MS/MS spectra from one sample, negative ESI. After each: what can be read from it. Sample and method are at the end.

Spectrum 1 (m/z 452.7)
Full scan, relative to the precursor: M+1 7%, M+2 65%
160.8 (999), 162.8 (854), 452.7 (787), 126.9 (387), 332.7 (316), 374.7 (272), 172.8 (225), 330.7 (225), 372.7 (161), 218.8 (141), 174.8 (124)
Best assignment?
Likely inorganic or metal-containing ion. This scan alone may not settle the call. It comes off at 5.6 min.

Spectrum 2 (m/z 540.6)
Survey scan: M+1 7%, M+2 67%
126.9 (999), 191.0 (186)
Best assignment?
Likely inorganic or metal-containing ion. This scan alone may not settle the call. It comes off at 5.6 min.

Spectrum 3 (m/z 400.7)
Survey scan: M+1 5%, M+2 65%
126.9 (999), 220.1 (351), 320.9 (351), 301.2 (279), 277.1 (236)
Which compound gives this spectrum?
Likely inorganic or metal-containing ion. This scan alone may not settle the call. It comes off at 5.6 min.

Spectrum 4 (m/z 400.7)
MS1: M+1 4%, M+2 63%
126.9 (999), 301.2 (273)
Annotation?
Likely inorganic or metal-containing ion. This scan alone may not settle the call. It comes off at 5.7 min.

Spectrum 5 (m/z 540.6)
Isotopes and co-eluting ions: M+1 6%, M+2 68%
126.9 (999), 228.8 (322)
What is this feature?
Likely inorganic or metal-containing ion. This scan alone may not settle the call. It comes off at 5.6 min.

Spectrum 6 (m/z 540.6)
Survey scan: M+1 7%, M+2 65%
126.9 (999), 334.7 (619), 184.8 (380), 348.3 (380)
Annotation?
Likely inorganic or metal-containing ion. This scan alone may not settle the call. It comes off at 5.6 min.

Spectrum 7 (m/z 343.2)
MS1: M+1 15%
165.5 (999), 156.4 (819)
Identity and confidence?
Ion formula probably C16H27N2O6-. This scan alone may not settle the call. It comes off at 5.6 min.

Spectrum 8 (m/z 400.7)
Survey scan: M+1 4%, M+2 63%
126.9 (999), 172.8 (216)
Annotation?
Likely inorganic or metal-containing ion. This scan alone may not settle the call. It comes off at 5.6 min.

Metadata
Sample origin: Asparagopsis taxiformis
Mass spectrometer: Bruker timsTOF
Sample: material: gametophyte thalli; sampling year: 2022; time: Fall; sample source: sample; fractiontype: F'
Data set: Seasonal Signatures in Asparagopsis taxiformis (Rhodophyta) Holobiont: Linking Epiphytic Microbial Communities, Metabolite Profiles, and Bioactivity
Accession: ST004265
